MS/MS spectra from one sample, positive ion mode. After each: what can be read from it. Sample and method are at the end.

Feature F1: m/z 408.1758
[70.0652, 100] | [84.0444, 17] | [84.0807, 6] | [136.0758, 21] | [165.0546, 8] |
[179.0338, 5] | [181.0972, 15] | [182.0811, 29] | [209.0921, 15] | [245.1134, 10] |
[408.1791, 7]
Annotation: Tentatively Glu-Pro-Tyr, NC(CCC(=O)O)C(=O)N1CCCC1C(=O)NC(Cc1ccc(O)cc1)C(=O)O or a related isomer (C19H25N3O7, [M+H]+). Eluted at 115 s.
Ranked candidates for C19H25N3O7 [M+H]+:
  Glu-Pro-Tyr, NC(CCC(=O)O)C(=O)N1CCCC1C(=O)NC(Cc1ccc(O)cc1)C(=O)O, p=0.65
  something else, p=0.35
Peak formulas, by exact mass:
  408.1791 C19H26N3O7+ precursor
  245.1134 C10H17N2O5+ loss of C9H9NO2
  209.0921 C10H13N2O3+ loss of C9H13NO4
  182.0811 C9H12NO3+
  181.0972 C9H13N2O2+
  179.0338 C9H7O4+
  165.0546 C9H9O3+
  136.0758 C8H10NO+
  84.0807 C5H10N+
  84.0444 C4H6NO+
  70.0652 C4H8N+

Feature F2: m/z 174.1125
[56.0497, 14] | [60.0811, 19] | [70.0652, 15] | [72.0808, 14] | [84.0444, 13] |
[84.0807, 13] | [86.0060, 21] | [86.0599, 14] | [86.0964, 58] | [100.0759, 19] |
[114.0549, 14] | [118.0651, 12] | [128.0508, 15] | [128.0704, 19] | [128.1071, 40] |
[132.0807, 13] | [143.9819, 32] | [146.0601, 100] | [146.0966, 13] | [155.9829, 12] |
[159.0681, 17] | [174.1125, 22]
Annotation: Likely formula C8H15NO3 ([M+H]+, ion C8H16NO3+). Eluted at 115 s.

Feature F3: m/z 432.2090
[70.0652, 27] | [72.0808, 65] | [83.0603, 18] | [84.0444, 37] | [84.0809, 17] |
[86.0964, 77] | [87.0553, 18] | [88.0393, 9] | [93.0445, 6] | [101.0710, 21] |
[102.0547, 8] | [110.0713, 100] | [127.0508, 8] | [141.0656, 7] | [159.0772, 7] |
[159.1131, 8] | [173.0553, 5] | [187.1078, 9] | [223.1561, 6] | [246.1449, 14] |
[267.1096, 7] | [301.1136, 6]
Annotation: Likely formula C17H29N5O8 ([M+H]+, ion C17H30N5O8+). Eluted at 115 s.
Peak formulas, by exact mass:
  301.1136 C11H17N4O6+ loss of C6H13NO2
  267.1096 C11H15N4O4+ loss of C6H15NO4
  246.1449 C10H20N3O4+ loss of C7H10N2O4
  223.1561 C11H19N4O+
  187.1078 C8H15N2O3+
  173.0553 C6H9N2O4+
  159.1131 C7H15N2O2+
  159.0772 C6H11N2O3+
  141.0656 C6H9N2O2+
  127.0508 C5H7N2O2+
  110.0713 C5H8N3+
  102.0547 C4H8NO2+
  101.0710 C4H9N2O+
  93.0445 C5H5N2+
  88.0393 C3H6NO2+
  87.0553 C3H7N2O+
  86.0964 C5H12N+
  84.0809 C5H10N+
  84.0444 C4H6NO+
  83.0603 C4H7N2+
  72.0808 C4H10N+
  70.0652 C4H8N+

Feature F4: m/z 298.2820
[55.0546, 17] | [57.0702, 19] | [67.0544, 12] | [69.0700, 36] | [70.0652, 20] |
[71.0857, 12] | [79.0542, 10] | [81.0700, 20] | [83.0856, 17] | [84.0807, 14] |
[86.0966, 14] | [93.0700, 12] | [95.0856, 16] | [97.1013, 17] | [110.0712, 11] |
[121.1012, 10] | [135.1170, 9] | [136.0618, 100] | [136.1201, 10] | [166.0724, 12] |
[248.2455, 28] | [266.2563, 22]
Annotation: Neutral losses: CH4O to 266.2563. Fragments with one fitting formula: 97.1013 C7H13+, 95.0856 C7H11+, 93.0700 C7H9+, 86.0966 C5H12N+, 84.0807 C5H10N+, 83.0856 C6H11+, 81.0700 C6H9+, 79.0542 C6H7+, 71.0857 C5H11+, 70.0652 C4H8N+, 69.0700 C5H9+, 67.0544 C5H7+, 57.0702 C4H9+, 55.0546 C4H7+. Eluted at 116 s.

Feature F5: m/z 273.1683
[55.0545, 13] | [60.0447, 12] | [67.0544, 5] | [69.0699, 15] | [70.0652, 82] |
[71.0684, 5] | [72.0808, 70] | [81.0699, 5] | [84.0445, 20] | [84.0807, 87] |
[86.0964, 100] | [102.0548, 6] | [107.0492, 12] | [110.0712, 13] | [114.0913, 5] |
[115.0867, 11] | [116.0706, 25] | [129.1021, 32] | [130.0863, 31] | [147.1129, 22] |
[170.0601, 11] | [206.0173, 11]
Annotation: Fragments with one fitting formula: 129.1021 C6H13N2O+, 115.0867 C5H11N2O+, 114.0913 C6H12NO+, 110.0712 C5H8N3+, 86.0964 C5H12N+, 84.0807 C5H10N+, 84.0445 C4H6NO+, 81.0699 C6H9+, 72.0808 C4H10N+, 70.0652 C4H8N+, 69.0699 C5H9+, 67.0544 C5H7+, 60.0447 C2H6NO+, 55.0545 C4H7+. Eluted at 122 s.

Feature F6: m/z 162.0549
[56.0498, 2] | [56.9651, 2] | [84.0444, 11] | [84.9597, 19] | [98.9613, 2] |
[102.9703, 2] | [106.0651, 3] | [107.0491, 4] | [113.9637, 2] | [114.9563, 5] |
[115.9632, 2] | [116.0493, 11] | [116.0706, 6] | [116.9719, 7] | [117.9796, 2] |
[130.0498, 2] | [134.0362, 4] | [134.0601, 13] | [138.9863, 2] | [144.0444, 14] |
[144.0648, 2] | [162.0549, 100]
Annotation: Composition C9H8NO2+; not identified further. Eluted at 124 s.

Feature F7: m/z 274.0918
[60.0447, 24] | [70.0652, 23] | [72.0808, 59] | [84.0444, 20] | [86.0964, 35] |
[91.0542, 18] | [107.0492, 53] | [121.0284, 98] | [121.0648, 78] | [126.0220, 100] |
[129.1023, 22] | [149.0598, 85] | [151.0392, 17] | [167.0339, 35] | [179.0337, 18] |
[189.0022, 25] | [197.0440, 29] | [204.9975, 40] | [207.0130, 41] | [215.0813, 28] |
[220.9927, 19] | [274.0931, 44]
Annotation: Likely formula C11H19NO9 ([M+H-2H2O]+, ion C11H16NO7+). A better scan would help confirm this. Eluted at 125 s.
Ranked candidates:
  N-acetylneuraminate, CC(=O)NC1C(O)CC(O)(C(=O)O)OC1C(O)C(O)CO as [M+H-2H2O]+, p=0.30
  5-N-Acetyl-2-deoxy-2,3-didehydro-neuraminic acid, CC(=O)NC1C(O)C=C(C(=O)O)OC1C(O)C(O)CO as [M+H-H2O]+, p=0.19
  N-acetyl-2,7-anhydro-alpha-neuraminic acid, CC(=O)NC1C(O)CC2(C(=O)O)OC(C(O)CO)C1O2 as [M+H-H2O]+, p=0.04
  CC(=O)NC1C2CC(O)(OC1C(O)C(O)CO)C(=O)O2 as [M+H-H2O]+, p=0.03
  something else, p=0.44
Peak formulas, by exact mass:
  274.0931 C11H16NO7+ precursor
  197.0440 C9H9O5+ loss of C2H7NO2
  189.0022 C6H5O7+ loss of C5H11N
  179.0337 C9H7O4+ loss of C2H9NO3
  167.0339 C8H7O4+ loss of C3H9NO3
  151.0392 C8H7O3+ loss of C3H9NO4
  149.0598 C9H9O2+ loss of C2H7NO5
  121.0648 C8H9O+ loss of C3H7NO6
  121.0284 C7H5O2+ loss of C4H11NO5
  107.0492 C7H7O+ loss of C4H9NO6
  91.0542 C7H7+ loss of C4H9NO7
  86.0964 C5H12N+ loss of C6H4O7
  84.0444 C4H6NO+ loss of C7H10O6
  72.0808 C4H10N+
  70.0652 C4H8N+
  60.0447 C2H6NO+

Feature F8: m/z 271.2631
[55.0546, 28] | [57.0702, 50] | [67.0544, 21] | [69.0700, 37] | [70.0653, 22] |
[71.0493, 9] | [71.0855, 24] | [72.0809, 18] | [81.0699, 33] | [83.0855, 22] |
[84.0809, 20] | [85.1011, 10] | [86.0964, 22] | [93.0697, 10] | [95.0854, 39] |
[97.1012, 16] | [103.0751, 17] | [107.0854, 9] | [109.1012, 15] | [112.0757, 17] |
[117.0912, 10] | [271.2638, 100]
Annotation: Fragments with one fitting formula: 117.0912 C6H13O2+, 103.0751 C5H11O2+, 97.1012 C7H13+, 85.1011 C6H13+, 83.0855 C6H11+, 71.0855 C5H11+, 71.0493 C4H7O+, 70.0653 C4H8N+, 69.0700 C5H9+, 67.0544 C5H7+, 57.0702 C4H9+, 55.0546 C4H7+. Eluted at 127 s.

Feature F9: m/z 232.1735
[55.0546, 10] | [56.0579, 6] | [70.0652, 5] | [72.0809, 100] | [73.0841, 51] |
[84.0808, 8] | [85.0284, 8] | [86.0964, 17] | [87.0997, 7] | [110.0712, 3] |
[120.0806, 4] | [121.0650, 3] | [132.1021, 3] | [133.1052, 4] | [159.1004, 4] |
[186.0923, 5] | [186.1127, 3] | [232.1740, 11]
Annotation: Likely formula C11H22N2O3 ([M+H]+, ion C11H23N2O3+). Class: Carboxylic acids and derivatives. The selected precursor is its M+1 isotope peak. Eluted at 129 s.

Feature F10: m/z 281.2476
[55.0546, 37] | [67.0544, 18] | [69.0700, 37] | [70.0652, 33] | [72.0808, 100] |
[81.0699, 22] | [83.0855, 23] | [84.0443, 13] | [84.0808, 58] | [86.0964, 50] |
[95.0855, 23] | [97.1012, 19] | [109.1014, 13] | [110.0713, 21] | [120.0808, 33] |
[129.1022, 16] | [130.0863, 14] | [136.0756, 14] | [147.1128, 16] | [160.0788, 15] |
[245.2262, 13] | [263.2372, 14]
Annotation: Neutral losses: H2O to 263.2372, 2 H2O to 245.2262. Fragments with one fitting formula: 109.1014 C8H13+, 97.1012 C7H13+, 95.0855 C7H11+, 83.0855 C6H11+, 81.0699 C6H9+, 72.0808 C4H10N+, 70.0652 C4H8N+, 69.0700 C5H9+, 67.0544 C5H7+, 55.0546 C4H7+. Eluted at 133 s.

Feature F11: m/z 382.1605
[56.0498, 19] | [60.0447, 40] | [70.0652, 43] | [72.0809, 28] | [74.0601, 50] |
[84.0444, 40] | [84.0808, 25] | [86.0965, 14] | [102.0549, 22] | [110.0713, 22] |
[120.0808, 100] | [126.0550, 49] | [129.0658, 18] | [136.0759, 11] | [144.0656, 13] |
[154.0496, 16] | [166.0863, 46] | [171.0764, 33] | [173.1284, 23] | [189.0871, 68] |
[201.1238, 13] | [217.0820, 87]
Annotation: Tentatively Asp-Thr-Phe, CC(O)C(NC(=O)C(N)CC(=O)O)C(=O)NC(Cc1ccccc1)C(=O)O or a related isomer (C17H23N3O7, [M+H]+). Eluted at 134 s.
Ranked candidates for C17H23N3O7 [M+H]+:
  Thr-Asp-Phe, CC(O)C(N)C(=O)NC(CC(=O)O)C(=O)NC(Cc1ccccc1)C(=O)O, p=0.11
  Asp-Thr-Phe, CC(O)C(NC(=O)C(N)CC(=O)O)C(=O)NC(Cc1ccccc1)C(=O)O, p=0.07
  Glu-Ser-Phe, NC(CCC(=O)O)C(=O)NC(CO)C(=O)NC(Cc1ccccc1)C(=O)O, p=0.03
  something else, p=0.79
Peak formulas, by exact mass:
  217.0820 C8H13N2O5+ loss of C9H11NO2
  201.1238 C9H17N2O3+ loss of C8H7NO4
  189.0871 C7H13N2O4+ loss of C10H11NO3
  173.1284 C8H17N2O2+
  171.0764 C7H11N2O3+
  166.0863 C9H12NO2+
  154.0496 C7H8NO3+
  144.0656 C6H10NO3+
  136.0759 C8H10NO+
  129.0658 C5H9N2O2+
  126.0550 C6H8NO2+
  120.0808 C8H10N+
  110.0713 C5H8N3+
  102.0549 C4H8NO2+
  86.0965 C5H12N+
  84.0808 C5H10N+
  84.0444 C4H6NO+
  74.0601 C3H8NO+
  72.0809 C4H10N+
  70.0652 C4H8N+
  60.0447 C2H6NO+
  56.0498 C3H6N+

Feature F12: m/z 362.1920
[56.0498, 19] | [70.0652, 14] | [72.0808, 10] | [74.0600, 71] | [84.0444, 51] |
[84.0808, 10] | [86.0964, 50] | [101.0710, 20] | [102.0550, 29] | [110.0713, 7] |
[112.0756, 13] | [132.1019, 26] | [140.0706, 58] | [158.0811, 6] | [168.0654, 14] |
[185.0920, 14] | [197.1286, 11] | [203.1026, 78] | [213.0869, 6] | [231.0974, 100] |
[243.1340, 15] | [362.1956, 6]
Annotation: Tentatively Thr-Glu-Ile, CCC(C)C(NC(=O)C(CCC(=O)O)NC(=O)C(N)C(C)O)C(=O)O or a related isomer (C15H27N3O7, [M+H]+). Class: Polypeptides. Eluted at 134 s.
Ranked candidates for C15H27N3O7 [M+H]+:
  Thr-Glu-Leu, CC(C)CC(NC(=O)C(CCC(=O)O)NC(=O)C(N)C(C)O)C(=O)O, p=0.25
  Thr-Glu-Ile, CCC(C)C(NC(=O)C(CCC(=O)O)NC(=O)C(N)C(C)O)C(=O)O, p=0.09
  something else, p=0.66
Peak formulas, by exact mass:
  362.1956 C15H28N3O7+ precursor
  243.1340 C11H19N2O4+ loss of C4H9NO3
  231.0974 C9H15N2O5+ loss of C6H13NO2
  213.0869 C9H13N2O4+ loss of C6H15NO3
  203.1026 C8H15N2O4+ loss of C7H13NO3
  197.1286 C10H17N2O2+ loss of C5H11NO5
  185.0920 C8H13N2O3+ loss of C7H15NO4
  168.0654 C8H10NO3+ loss of C7H18N2O4
  158.0811 C7H12NO3+
  140.0706 C7H10NO2+
  132.1019 C6H14NO2+
  112.0756 C6H10NO+
  110.0713 C5H8N3+
  102.0550 C4H8NO2+
  101.0710 C4H9N2O+
  86.0964 C5H12N+
  84.0808 C5H10N+
  84.0444 C4H6NO+
  74.0600 C3H8NO+
  72.0808 C4H10N+
  70.0652 C4H8N+
  56.0498 C3H6N+

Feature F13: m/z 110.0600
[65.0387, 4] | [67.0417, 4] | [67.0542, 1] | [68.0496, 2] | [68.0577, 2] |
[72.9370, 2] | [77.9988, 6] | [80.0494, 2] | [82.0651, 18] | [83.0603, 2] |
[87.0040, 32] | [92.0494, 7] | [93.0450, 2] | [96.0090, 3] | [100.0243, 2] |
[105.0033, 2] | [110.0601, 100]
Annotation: Tentative composition C6H8NO+. Eluted at 134 s.

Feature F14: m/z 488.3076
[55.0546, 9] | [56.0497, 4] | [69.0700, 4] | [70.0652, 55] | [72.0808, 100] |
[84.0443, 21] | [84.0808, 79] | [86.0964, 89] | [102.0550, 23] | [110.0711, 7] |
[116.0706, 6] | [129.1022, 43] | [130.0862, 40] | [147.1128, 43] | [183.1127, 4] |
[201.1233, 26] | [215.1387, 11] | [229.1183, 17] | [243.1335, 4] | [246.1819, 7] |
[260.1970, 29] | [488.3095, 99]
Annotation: Likely formula C22H41N5O7 ([M+H]+, ion C22H42N5O7+). Class: Polypeptides. Eluted at 135 s.
Peak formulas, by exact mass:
  488.3095 C22H42N5O7+ precursor
  260.1970 C12H26N3O3+
  246.1819 C11H24N3O3+
  243.1335 C11H19N2O4+
  229.1183 C10H17N2O4+
  215.1387 C10H19N2O3+
  201.1233 C9H17N2O3+
  183.1127 C9H15N2O2+
  147.1128 C6H15N2O2+
  130.0862 C6H12NO2+
  129.1022 C6H13N2O+
  116.0706 C5H10NO2+
  110.0711 C5H8N3+
  102.0550 C4H8NO2+
  86.0964 C5H12N+
  84.0808 C5H10N+
  84.0443 C4H6NO+
  72.0808 C4H10N+
  70.0652 C4H8N+
  69.0700 C5H9+
  56.0497 C3H6N+
  55.0546 C4H7+

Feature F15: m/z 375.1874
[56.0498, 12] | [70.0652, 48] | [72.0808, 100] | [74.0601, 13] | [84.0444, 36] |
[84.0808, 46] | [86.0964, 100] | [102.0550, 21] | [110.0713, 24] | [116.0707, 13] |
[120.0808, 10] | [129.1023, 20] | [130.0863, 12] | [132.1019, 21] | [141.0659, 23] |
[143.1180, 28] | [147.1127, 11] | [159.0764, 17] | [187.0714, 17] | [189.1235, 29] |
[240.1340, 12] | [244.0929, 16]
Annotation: Likely formula C15H26N4O7 ([M+H]+, ion C15H27N4O7+). Eluted at 135 s.
Ranked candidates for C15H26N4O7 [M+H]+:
  Gln-Asp-Ile, CCC(C)C(NC(=O)C(CC(=O)O)NC(=O)C(N)CCC(N)=O)C(=O)O, p=0.07
  Asn-Glu-Ile, CCC(C)C(NC(=O)C(CCC(=O)O)NC(=O)C(N)CC(N)=O)C(=O)O, p=0.03
  something else, p=0.90
Peak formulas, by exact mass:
  244.0929 C9H14N3O5+ loss of C6H13NO2
  240.1340 C11H18N3O3+ loss of C4H9NO4
  189.1235 C8H17N2O3+ loss of C7H10N2O4
  187.0714 C7H11N2O4+ loss of C8H16N2O3
  159.0764 C6H11N2O3+
  147.1127 C6H15N2O2+
  143.1180 C7H15N2O+
  141.0659 C6H9N2O2+
  132.1019 C6H14NO2+
  130.0863 C6H12NO2+
  129.1023 C6H13N2O+
  120.0808 C8H10N+
  116.0707 C5H10NO2+
  110.0713 C5H8N3+
  102.0550 C4H8NO2+
  86.0964 C5H12N+
  84.0808 C5H10N+
  84.0444 C4H6NO+
  74.0601 C3H8NO+
  72.0808 C4H10N+
  70.0652 C4H8N+
  56.0498 C3H6N+

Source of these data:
Source: Mus musculus
MS platform: Q Exactive
Run details: treatment: Trypanosoma cruzi infection; time: 89 days post infection; material: colon contents; method: reverse phase C8, positive ESI, Q Exactive Plus, ddMS2
Title: Mice GIMap Large-Intestine Positive
Accession: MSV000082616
